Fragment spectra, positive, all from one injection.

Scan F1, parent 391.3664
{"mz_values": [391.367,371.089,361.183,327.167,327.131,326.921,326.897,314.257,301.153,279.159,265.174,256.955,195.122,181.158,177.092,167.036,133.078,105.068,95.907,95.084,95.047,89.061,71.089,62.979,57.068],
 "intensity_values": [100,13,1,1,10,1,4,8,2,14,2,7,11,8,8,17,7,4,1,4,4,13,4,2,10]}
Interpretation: Tentative composition C23H48N2NaO+. Another ion of the same compound would help confirm this. tR 934 s.

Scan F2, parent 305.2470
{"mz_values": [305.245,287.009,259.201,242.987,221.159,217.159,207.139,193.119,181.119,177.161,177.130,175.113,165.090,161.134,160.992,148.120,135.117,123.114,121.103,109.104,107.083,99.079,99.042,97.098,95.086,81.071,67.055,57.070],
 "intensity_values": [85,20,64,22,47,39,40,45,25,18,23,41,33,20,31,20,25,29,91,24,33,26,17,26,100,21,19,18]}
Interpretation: Ion formula C20H33O2+; adduct and structure open. Some main peaks are unassigned, so the spectrum may be mixed. tR 953 s.

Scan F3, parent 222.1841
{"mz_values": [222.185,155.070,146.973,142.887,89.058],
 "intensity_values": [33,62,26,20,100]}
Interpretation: Tentative composition C14H24NO+. Some main peaks are unassigned, so the spectrum may be mixed. tR 953 s.

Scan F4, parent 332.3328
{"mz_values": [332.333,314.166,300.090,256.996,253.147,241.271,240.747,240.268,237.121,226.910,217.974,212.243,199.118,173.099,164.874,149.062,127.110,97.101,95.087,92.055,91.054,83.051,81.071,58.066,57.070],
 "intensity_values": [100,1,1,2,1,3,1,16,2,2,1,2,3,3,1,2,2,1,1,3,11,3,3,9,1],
 "ion": ["C23H42N+ (precursor)","","","","","","","C16H34N+","","","","","","","","","","C7H13+","","","C7H7+","","","C3H8N+","C4H9+"]}
Interpretation: Tentatively Benzyl-dimethyl-tetradecylammonium, CCCCCCCCCCCCCC[N+](C)(C)Cc1ccccc1 or a related isomer (C23H42N, [M]+). A better scan would help confirm this. Confidence 0.56. tR 953 s.
Possible structures for C23H42N [M]+ (probability): Benzyl-dimethyl-tetradecylammonium, CCCCCCCCCCCCCC[N+](C)(C)Cc1ccccc1, p=0.36; not listed, p=0.64

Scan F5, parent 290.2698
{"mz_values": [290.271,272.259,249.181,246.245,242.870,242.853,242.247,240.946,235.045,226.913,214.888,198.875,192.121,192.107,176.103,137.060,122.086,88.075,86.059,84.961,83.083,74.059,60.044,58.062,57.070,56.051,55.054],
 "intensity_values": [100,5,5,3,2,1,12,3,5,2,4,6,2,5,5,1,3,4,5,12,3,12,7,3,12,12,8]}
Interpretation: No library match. No confident formula. Losses from the precursor: H2O to 272.259. tR 955 s.

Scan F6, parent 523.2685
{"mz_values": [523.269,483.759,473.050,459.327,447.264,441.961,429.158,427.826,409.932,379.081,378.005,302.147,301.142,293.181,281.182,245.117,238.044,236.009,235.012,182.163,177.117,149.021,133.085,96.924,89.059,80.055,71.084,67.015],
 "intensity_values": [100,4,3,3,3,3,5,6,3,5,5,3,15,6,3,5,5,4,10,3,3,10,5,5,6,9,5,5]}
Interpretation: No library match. No confident formula. tR 951 s.

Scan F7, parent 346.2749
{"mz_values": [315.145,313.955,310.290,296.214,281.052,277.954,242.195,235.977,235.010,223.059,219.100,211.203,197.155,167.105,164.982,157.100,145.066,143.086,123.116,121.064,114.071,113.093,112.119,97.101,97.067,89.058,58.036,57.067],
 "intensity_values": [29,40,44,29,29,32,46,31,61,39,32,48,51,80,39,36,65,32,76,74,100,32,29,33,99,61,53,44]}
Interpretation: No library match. No confident formula. tR 937 s.

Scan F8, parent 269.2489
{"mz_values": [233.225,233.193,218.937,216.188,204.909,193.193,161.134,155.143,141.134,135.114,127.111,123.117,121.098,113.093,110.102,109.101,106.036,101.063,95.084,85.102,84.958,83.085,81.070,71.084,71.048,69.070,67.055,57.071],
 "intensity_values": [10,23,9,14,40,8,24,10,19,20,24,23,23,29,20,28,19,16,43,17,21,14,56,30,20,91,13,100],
 "ion": ["C17H29+","","","","","","","C10H19O+","","","C8H15O+","C9H15+","","","","C8H13+","","","C7H11+","C6H13+","","C6H11+","C6H9+","","C4H7O+","C5H9+","","C4H9+"]}
Interpretation: Tentatively the lipid FA 17:1 (C17H32O2, [M+H]+). A better scan would help confirm this. Confidence 0.51. tR 946 s.

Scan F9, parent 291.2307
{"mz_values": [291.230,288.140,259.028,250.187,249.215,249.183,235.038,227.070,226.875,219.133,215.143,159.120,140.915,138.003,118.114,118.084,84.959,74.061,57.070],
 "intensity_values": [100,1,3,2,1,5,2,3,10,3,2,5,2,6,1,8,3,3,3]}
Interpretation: Tentative composition C17H32NaO2+. Another ion of the same compound would help confirm this. tR 944 s.

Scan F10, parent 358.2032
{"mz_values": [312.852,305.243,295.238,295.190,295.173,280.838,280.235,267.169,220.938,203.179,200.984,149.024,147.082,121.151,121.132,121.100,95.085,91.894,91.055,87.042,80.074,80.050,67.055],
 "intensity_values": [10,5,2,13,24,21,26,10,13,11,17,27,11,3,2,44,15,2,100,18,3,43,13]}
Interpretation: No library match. No confident formula. tR 941 s.

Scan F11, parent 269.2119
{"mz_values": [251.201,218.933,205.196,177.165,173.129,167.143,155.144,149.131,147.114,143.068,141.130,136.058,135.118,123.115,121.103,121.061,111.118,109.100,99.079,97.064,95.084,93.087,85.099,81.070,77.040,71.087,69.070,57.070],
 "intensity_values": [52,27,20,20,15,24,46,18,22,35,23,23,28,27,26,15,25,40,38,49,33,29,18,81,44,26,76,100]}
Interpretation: Tentative composition C16H29O3+. A better scan would help confirm this. tR 939 s.

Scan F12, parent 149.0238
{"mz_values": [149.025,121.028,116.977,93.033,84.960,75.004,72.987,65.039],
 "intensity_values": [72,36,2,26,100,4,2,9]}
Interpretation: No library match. No confident formula. Losses from the precursor: CO to 121.028. tR 939 s.

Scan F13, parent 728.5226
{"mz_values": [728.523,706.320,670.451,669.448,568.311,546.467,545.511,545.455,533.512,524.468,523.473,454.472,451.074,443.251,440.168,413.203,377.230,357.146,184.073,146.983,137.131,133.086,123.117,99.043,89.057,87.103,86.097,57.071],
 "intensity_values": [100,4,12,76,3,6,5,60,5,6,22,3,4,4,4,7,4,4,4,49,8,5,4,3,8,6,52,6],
 "ion": ["C38H76NNaO8P+ (precursor)","","","C35H67NaO8P+","","","C33H69O5+","","","C32H62NO4+","","","","C21H41NaO6P+","","C19H35NaO6P+","","","","C4H4O4P+","","","C9H15+","C5H7O2+","","","C5H12N+","C4H9+"]}
Interpretation: C38H76NNaO8P+; most likely C38H76NO8P as [M+Na]+. No structure assigned. Likely class: Glycerophospholipids. Confidence 0.71. tR 940 s.

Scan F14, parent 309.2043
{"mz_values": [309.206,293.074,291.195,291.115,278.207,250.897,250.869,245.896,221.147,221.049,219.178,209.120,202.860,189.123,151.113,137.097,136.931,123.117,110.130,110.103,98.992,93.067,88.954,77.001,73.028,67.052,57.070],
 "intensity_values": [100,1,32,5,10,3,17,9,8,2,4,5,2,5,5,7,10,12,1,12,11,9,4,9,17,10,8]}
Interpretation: Tentative composition C18H29O4+. tR 936 s.

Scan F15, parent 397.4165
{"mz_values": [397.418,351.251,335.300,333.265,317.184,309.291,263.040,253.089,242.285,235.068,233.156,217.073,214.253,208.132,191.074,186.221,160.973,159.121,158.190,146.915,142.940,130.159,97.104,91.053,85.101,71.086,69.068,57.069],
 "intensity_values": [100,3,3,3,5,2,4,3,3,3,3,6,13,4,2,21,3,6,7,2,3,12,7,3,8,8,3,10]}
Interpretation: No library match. Ranked ion formulas (unconfirmed): C25H53N2O+ (50% of fragment height). tR 953 s.

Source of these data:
Species: Mus musculus
Instrument: 6545 Q-TOF LC/MS
This injection: health: ARDS; extract: chloroform-methanol-water (1:3:1); treatment: ARDS, engineered EVs (IL4); latitude and longitude as deposited: 40.00 N, 83.02 W; material: bronchoalveolar lavage fluid
Title: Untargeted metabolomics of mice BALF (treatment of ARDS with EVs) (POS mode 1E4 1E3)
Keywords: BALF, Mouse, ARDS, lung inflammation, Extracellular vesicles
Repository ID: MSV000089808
